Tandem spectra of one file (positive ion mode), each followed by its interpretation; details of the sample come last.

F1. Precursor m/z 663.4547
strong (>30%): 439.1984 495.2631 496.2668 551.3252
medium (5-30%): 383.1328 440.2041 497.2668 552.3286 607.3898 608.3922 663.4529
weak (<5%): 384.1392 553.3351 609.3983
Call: Ion formula C42H64O4P+; adduct and structure open. This scan alone may not settle the call. RT 8.4 min.

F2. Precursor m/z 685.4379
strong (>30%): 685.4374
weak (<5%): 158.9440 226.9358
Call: Ion formula C42H63NaO4P+; adduct and structure open. This ion alone may not settle the call. RT 8.3 min.

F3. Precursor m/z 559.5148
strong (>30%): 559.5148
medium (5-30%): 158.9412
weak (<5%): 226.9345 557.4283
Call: Likely inorganic or metal-containing ion. This scan alone may not settle the call. RT 8.6 min.

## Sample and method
Species named by the depositors: Skin microbe isolates
Instrument: impact HD
Study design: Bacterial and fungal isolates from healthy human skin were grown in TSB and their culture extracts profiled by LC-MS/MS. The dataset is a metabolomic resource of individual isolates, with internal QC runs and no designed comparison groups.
This injection: medium: TSB; setting: human skin isolate; material: culture extract of skin isolate; extract: SPE HLB, 100% MeOH elution
Dataset: Human Skin Microbiome Isolates
